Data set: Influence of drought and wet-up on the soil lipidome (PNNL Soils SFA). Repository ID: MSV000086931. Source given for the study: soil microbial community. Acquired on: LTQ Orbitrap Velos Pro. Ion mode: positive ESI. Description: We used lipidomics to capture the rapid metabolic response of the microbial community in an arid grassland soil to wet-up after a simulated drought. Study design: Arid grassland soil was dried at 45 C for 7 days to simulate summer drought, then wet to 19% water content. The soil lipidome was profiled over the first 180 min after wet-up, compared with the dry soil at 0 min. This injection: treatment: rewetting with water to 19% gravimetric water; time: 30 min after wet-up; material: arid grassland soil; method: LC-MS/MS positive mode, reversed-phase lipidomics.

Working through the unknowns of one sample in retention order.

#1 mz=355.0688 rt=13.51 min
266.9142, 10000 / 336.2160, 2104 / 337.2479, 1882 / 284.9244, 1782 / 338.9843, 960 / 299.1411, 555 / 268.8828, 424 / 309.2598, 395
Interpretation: Reads as siloxane background ion. This scan alone may not settle the call. Confidence 0.93.

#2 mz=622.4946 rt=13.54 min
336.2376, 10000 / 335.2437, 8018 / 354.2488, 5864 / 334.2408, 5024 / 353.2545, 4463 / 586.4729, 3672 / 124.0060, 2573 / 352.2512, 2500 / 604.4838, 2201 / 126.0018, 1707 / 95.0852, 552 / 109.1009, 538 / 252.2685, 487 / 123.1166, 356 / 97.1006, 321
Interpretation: Precursor loses H2O to 604.4838, 2 H2O to 586.4729. Fragments with one fitting formula: 109.1009 C8H13+, 95.0852 C7H11+. No confident formula. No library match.

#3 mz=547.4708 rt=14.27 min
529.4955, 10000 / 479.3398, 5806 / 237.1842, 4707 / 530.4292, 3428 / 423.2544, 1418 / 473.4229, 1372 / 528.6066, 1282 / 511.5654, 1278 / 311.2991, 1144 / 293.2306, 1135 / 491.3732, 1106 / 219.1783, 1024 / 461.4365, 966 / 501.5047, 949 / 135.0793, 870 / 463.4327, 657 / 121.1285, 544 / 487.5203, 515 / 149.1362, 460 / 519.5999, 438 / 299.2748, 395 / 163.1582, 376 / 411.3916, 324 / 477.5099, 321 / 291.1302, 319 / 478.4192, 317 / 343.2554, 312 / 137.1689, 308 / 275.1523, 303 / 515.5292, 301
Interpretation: Tentative composition C35H63O4+. Much of the strong signal is not assigned to this ion.

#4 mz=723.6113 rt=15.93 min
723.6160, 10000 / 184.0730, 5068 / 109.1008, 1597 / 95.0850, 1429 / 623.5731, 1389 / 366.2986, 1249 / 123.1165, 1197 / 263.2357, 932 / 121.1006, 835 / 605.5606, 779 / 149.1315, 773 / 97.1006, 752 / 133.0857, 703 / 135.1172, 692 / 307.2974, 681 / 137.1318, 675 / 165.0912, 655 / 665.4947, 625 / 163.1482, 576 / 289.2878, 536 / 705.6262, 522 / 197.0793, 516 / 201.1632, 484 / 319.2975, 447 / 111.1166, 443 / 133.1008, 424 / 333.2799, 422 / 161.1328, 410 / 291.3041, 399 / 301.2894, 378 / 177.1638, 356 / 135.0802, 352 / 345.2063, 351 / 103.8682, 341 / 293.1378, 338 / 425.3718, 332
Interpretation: Fragments with one fitting formula: 165.0912 C10H13O2+, 163.1482 C12H19+, 161.1328 C12H17+, 149.1315 C11H17+, 137.1318 C10H17+, 135.1172 C10H15+, 135.0802 C9H11O+, 133.1008 C10H13+, 133.0857 C6H13O3+, 123.1165 C9H15+, 121.1006 C9H13+, 111.1166 C8H15+, 109.1008 C8H13+, 97.1006 C7H13+, 95.0850 C7H11+. No confident formula. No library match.

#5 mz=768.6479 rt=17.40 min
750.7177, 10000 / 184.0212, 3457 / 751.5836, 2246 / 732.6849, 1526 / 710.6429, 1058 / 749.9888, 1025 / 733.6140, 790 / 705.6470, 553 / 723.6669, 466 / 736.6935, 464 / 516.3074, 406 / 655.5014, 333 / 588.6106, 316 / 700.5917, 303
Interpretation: Tentative composition C49H86NO5+. Much of the strong signal is not assigned to this ion.

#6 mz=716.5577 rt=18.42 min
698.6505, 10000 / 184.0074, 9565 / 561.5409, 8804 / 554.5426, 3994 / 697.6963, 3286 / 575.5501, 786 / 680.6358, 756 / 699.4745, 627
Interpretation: Tentative composition C40H79NO7P+.

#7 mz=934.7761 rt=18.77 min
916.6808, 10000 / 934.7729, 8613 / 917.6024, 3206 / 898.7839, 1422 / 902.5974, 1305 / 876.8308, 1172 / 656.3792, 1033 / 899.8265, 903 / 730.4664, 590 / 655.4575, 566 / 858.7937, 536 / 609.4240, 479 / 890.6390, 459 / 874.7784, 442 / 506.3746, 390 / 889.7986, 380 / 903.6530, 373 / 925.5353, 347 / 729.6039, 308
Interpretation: Tentative composition C60H102NO6+. The selected precursor is its M+2 isotope peak.

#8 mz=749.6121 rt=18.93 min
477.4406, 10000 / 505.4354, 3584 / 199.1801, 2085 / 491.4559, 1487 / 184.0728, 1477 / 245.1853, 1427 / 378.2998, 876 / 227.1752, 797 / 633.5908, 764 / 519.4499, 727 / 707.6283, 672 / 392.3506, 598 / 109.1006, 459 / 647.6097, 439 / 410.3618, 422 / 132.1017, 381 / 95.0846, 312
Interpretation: Candidate ion formulas, none certain: C41H86N2O7P+ (93% of fragment height). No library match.

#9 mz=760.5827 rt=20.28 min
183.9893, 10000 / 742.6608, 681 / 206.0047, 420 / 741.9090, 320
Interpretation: Tentative composition C42H83NO8P+. This scan alone may not settle the call.

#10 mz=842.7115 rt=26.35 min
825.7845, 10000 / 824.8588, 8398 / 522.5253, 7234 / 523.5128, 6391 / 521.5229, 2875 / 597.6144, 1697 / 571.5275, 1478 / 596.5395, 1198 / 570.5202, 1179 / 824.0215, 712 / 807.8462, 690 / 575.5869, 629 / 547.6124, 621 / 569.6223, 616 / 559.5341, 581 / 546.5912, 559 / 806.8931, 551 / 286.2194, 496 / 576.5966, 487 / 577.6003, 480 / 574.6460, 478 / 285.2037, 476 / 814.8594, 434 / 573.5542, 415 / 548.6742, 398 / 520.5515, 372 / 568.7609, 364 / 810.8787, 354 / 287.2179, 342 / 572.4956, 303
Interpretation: Tentative composition C53H94NO6+. The selected precursor is its M+2 isotope peak.

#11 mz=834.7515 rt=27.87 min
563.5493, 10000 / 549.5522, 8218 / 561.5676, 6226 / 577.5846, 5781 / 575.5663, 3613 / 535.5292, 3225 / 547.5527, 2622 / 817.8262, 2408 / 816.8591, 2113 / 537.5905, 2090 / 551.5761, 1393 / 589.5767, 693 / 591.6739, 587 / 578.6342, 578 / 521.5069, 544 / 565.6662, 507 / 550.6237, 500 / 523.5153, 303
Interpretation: Tentative composition C52H100NO6+.

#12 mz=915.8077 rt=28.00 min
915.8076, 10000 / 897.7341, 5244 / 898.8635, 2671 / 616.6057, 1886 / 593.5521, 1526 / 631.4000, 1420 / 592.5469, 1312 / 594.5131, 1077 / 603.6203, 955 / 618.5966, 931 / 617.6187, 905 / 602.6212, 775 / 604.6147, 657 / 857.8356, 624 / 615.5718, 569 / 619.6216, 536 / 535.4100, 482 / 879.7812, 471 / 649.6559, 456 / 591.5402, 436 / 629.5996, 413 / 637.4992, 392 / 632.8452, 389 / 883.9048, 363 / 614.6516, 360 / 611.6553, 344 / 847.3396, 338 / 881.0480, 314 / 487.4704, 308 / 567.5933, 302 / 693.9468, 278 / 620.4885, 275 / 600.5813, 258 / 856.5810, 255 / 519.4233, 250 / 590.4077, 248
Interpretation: Tentative composition C57H107N2O6+. Another ion of the same compound would help confirm this.

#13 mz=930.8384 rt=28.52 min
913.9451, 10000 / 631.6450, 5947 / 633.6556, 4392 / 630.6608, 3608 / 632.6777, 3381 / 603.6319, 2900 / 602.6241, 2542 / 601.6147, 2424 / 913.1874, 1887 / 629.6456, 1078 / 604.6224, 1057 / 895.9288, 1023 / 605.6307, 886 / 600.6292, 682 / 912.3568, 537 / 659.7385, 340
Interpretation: Tentative composition C59H110NO6+. The selected precursor is its M+2 isotope peak.

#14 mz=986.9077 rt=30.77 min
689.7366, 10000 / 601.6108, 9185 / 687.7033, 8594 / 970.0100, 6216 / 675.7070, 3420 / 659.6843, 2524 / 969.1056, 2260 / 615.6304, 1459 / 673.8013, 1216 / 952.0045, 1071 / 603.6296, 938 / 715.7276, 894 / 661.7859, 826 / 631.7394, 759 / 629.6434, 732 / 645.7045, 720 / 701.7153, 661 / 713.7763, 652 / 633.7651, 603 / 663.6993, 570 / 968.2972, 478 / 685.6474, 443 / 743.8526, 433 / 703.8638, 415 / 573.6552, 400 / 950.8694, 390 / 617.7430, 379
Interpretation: Composition C63H120NO6+; not identified further.

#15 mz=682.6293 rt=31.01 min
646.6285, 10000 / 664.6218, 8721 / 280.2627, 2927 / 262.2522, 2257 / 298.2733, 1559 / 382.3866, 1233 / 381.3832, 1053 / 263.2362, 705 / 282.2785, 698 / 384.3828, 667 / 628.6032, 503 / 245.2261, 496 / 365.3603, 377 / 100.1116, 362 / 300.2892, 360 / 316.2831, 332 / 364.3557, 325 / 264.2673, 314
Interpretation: Tentative composition C42H84NO5+. Likely class: Sphingolipids. Confidence 0.86.
Annotated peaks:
  245.2261: C18H29+
  262.2522: C18H32N+
  263.2362: C18H31O+
  280.2627: C18H34NO+
  282.2785: C18H36NO+
  298.2733: C18H36NO2+
  384.3828: C24H50NO2+
  628.6032: C42H78NO2+ loss of 3 H2O
  664.6218: C42H82NO4+ loss of H2O

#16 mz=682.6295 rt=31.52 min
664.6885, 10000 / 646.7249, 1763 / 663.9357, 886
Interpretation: Tentative composition C42H84NO5+. This scan alone may not settle the call. Much of the strong signal is not assigned to this ion.
